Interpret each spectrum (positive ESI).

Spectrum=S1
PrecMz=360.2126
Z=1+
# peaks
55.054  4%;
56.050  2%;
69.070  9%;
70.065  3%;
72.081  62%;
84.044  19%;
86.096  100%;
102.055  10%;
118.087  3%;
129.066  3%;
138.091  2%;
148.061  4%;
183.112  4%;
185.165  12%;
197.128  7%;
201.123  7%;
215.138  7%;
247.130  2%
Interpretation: [M+H]+ of C16H29N3O6; a weak lead is Ile-Val-Glu, CCC(C)C(N)C(=O)NC(C(=O)NC(CCC(=O)O)C(=O)O)C(C)C or something close to it. Class: Polypeptides. Retention time: 365 s. CE 50.
Assigned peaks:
  55.054: C4H7+
  69.070: C5H9+
  72.081: C4H10N+
  84.044: C4H6NO+
  86.096: C5H12N+
  102.055: C4H8NO2+
  148.061: C5H10NO4+
  183.112: C9H15N2O2+
  185.165: C10H21N2O+
  197.128: C10H17N2O2+
  201.123: C9H17N2O3+
  215.138: C10H19N2O3+
Possible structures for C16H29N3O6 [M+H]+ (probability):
  Ile-Val-Glu, CCC(C)C(N)C(=O)NC(C(=O)NC(CCC(=O)O)C(=O)O)C(C)C (41%)
  Leu-Val-Glu, CC(C)CC(N)C(=O)NC(C(=O)NC(CCC(=O)O)C(=O)O)C(C)C (6%)
  Val-Ile-Glu, CCC(C)C(NC(=O)C(N)C(C)C)C(=O)NC(CCC(=O)O)C(=O)O (4%)
  other (49%)

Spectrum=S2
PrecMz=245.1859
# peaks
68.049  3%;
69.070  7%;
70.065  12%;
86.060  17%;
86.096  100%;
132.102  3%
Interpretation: [M+H]+ of C12H24N2O3; a weak lead is H-Leu-Ile-OH, CCC(C)C(NC(=O)C(N)CC(C)C)C(=O)O or something close to it. Retention time: 365 s. CE 50.
Assigned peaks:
  69.070: C5H9+
  70.065: C4H8N+
  86.060: C4H8NO+
  86.096: C5H12N+

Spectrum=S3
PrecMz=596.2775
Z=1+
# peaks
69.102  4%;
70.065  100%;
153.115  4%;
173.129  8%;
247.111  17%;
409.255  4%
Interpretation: By mass alone: 173.129 C8H17N2O2+, 70.065 C4H8N+. Possible markers: 70.065 (proline immonium). Retention time: 365 s. CE 50.

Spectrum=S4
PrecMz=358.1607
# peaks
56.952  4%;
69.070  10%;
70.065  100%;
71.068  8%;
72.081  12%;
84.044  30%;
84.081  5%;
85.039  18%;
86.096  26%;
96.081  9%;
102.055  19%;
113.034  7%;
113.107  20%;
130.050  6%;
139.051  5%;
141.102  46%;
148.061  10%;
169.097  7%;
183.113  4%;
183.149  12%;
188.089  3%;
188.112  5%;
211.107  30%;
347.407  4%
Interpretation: Ion formula probably C15H24N3O7+. Class: Carboxylic acids and derivatives. Retention time: 366 s. CE 50.
Assigned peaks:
  69.070: C5H9+
  70.065: C4H8N+
  72.081: C4H10N+
  84.044: C4H6NO+
  84.081: C5H10N+
  85.039: C3H5N2O+
  86.096: C5H12N+
  96.081: C6H10N+
  102.055: C4H8NO2+
  113.034: C4H5N2O2+
  113.107: C6H13N2+
  130.050: C5H8NO3+
  141.102: C7H13N2O+
  148.061: C5H10NO4+
  169.097: C8H13N2O2+
  183.113: C9H15N2O2+
  183.149: C10H19N2O+
  211.107: C10H15N2O3+

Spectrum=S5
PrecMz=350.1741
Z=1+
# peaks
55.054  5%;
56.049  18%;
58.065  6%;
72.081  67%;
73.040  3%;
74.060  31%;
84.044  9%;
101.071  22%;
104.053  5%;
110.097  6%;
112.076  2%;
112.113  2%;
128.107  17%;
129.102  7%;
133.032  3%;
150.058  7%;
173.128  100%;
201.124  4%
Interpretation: [M+H]+ of C14H27N3O5S; a weak lead is Thr-Val-Met, CSCCC(NC(=O)C(NC(=O)C(N)C(C)O)C(C)C)C(=O)O or something close to it. Retention time: 366 s. CE 50.
Assigned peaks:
  55.054: C4H7+
  56.049: C3H6N+
  58.065: C3H8N+
  72.081: C4H10N+
  74.060: C3H8NO+
  84.044: C4H6NO+
  101.071: C4H9N2O+
  104.053: C4H10NS+
  110.097: C7H12N+
  128.107: C7H14NO+
  129.102: C6H13N2O+
  150.058: C5H12NO2S+
  173.128: C8H17N2O2+
Possible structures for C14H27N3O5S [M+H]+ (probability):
  Thr-Val-Met, CSCCC(NC(=O)C(NC(=O)C(N)C(C)O)C(C)C)C(=O)O (68%)
  Val-Thr-Met, CSCCC(NC(=O)C(NC(=O)C(N)C(C)C)C(C)O)C(=O)O (5%)
  other (27%)

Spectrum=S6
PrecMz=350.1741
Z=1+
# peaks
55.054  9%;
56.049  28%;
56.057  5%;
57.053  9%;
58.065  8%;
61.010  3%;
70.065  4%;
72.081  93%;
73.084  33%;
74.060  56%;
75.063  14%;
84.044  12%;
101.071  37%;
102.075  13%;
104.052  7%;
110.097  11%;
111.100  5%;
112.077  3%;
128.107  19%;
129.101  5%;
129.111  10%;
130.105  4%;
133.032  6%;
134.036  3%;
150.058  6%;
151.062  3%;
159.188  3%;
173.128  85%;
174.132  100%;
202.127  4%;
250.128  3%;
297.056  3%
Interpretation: [M+H]+ of C14H27N3O5S; a weak lead is Thr-Val-Met, CSCCC(NC(=O)C(NC(=O)C(N)C(C)O)C(C)C)C(=O)O or something close to it. Retention time: 366 s. CE 50.
Assigned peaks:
  55.054: C4H7+
  56.049: C3H6N+
  58.065: C3H8N+
  72.081: C4H10N+
  74.060: C3H8NO+
  84.044: C4H6NO+
  101.071: C4H9N2O+
  104.052: C4H10NS+
  110.097: C7H12N+
  128.107: C7H14NO+
  133.032: C5H9O2S+
  150.058: C5H12NO2S+
  173.128: C8H17N2O2+
  174.132: C9H20NS+
Possible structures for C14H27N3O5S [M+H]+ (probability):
  Thr-Val-Met, CSCCC(NC(=O)C(NC(=O)C(N)C(C)O)C(C)C)C(=O)O (63%)
  Val-Thr-Met, CSCCC(NC(=O)C(NC(=O)C(N)C(C)C)C(C)O)C(=O)O (5%)
  other (32%)

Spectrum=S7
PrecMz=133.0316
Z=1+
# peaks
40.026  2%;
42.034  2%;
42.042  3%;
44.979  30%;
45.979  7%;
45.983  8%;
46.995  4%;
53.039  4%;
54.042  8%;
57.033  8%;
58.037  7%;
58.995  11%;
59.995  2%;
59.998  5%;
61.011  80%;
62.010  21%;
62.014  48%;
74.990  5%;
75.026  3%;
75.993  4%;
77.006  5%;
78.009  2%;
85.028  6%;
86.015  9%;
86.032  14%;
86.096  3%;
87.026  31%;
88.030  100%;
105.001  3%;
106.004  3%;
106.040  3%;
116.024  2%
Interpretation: Ion formula probably C5H9O2S+. Retention time: 366 s. CE 50.

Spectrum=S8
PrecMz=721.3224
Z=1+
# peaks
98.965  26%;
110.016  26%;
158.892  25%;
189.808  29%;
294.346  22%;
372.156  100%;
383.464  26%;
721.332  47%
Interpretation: Ion formula C28H54N6NaO10S2+; adduct and structure open. This scan alone may not settle the call. Retention time: 367 s. CE 50.

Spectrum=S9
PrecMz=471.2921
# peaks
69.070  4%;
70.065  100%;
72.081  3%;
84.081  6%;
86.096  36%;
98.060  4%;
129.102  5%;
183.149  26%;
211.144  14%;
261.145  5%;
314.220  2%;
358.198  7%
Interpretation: Ion formula probably C21H39N6O6+. The spectrum may be mixed. Retention time: 367 s. CE 50.
Assigned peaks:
  70.065: C4H8N+
  84.081: C5H10N+
  86.096: C5H12N+
  129.102: C6H13N2O+
  183.149: C10H19N2O+
  211.144: C11H19N2O2+
  261.145: C11H21N2O5+
  358.198: C16H28N3O6+

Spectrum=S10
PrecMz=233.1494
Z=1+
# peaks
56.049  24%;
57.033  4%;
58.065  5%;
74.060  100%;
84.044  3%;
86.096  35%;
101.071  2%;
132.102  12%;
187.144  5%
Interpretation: Ion C10H21N2O4+, likely [M+H]+ of C10H20N2O4; structure open. Retention time: 367 s. CE 50.
Assigned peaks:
  56.049: C3H6N+
  57.033: C3H5O+
  58.065: C3H8N+
  74.060: C3H8NO+
  86.096: C5H12N+
  132.102: C6H14NO2+
  187.144: C9H19N2O2+ (CH2O2 lost)
Possible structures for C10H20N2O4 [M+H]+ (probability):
  Threonylleucine, CC(C)CC(NC(=O)C(N)C(C)O)C(=O)O (30%)
  Thr-Ile, CCC(C)C(NC(=O)C(N)C(C)O)C(=O)O (10%)
  other (60%)

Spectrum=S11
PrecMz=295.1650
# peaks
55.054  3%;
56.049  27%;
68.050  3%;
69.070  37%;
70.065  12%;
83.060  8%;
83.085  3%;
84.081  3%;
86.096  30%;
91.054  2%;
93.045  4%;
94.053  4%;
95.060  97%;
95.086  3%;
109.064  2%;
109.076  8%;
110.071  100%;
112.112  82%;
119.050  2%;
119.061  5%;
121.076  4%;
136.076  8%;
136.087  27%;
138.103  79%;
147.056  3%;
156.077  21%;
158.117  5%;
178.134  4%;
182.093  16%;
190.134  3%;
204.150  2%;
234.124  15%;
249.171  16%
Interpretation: Ion formula C15H23N2O4+; adduct and structure open. The spectrum may be mixed. Retention time: 367 s. CE 50.
Assigned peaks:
  56.049: C3H6N+
  69.070: C5H9+
  70.065: C4H8N+
  83.060: C4H7N2+
  86.096: C5H12N+
  95.060: C5H7N2+
  109.076: C6H9N2+
  112.112: C7H14N+
  119.061: C7H7N2+
  136.076: C8H10NO+
  136.087: C9H12O+•
  158.117: C8H16NO2+
  182.093: C10H14O3+•
  234.124: C14H18O3+•

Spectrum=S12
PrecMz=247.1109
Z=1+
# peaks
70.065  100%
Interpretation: Ion C10H19N2O3S+, likely [M+H]+ of C10H18N2O3S; structure open. Retention time: 369 s. CE 50.
Assigned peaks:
  70.065: C4H8N+

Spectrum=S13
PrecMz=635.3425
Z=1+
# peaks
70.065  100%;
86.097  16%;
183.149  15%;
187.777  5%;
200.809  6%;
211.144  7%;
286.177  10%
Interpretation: By mass alone: 86.097 C5H12N+, 70.065 C4H8N+. Possible markers: 86.097 (leucine or isoleucine immonium), 70.065 (proline immonium). Retention time: 369 s. CE 50.

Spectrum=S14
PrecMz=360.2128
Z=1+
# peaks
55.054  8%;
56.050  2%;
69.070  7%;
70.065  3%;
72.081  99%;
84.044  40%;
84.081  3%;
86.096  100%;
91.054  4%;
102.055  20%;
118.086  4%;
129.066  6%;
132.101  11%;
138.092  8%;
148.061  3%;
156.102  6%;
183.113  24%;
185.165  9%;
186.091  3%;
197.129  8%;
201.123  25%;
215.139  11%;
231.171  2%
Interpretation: [M+H]+ of C16H29N3O6; a weak lead is Glu-Val-Leu, CC(C)CC(NC(=O)C(NC(=O)C(N)CCC(=O)O)C(C)C)C(=O)O or something close to it. Retention time: 369 s. CE 50.
Assigned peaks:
  55.054: C4H7+
  69.070: C5H9+
  72.081: C4H10N+
  84.044: C4H6NO+
  86.096: C5H12N+
  102.055: C4H8NO2+
  118.086: C5H12NO2+
  129.066: C5H9N2O2+
  132.101: C6H14NO2+
  138.092: C8H12NO+
  156.102: C8H14NO2+
  183.113: C9H15N2O2+
  185.165: C10H21N2O+
  197.129: C10H17N2O2+
  201.123: C9H17N2O3+
  215.139: C10H19N2O3+
Possible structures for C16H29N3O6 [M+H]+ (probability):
  Glu-Val-Ile, CCC(C)C(NC(=O)C(NC(=O)C(N)CCC(=O)O)C(C)C)C(=O)O (30%)
  Glu-Val-Leu, CC(C)CC(NC(=O)C(NC(=O)C(N)CCC(=O)O)C(C)C)C(=O)O (10%)
  other (60%)

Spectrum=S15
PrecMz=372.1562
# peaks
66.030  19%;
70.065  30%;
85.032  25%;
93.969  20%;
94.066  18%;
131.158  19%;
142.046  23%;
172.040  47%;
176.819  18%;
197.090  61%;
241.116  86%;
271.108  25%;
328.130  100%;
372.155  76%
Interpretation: [M+Na]+ of C14H27N3O5S; a weak lead is Thr-Val-Met, CSCCC(NC(=O)C(NC(=O)C(N)C(C)O)C(C)C)C(=O)O or something close to it. Retention time: 369 s. CE 50.
Assigned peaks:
  66.030: C2H5NNa+
  70.065: C4H8N+
  94.066: C6H8N+
  172.040: C5H11NNaO2S+
  197.090: C7H14N2NaO3+
  241.116: C9H18N2NaO4+
  271.108: C10H20N2NaO3S+
  328.130: C12H23N3NaO4S+ (C2H4O lost)
  372.155: C14H27N3NaO5S+ precursor
Possible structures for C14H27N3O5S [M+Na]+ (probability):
  Thr-Val-Met, CSCCC(NC(=O)C(NC(=O)C(N)C(C)O)C(C)C)C(=O)O (55%)
  other (45%)

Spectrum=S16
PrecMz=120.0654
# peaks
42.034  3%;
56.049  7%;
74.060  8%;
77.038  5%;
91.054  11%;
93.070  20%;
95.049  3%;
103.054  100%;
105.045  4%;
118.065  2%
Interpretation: Ion formula C4H10NO3+; adduct and structure open. The spectrum may be mixed. Retention time: 369 s. CE 50.

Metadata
Organism: Escherichia coli
Instrument: Thermo Orbitrap Exploris 240
Dose: 4x MIC
Material: culture supernatant
Strain: clinical isolate
Time: 0 h
Project: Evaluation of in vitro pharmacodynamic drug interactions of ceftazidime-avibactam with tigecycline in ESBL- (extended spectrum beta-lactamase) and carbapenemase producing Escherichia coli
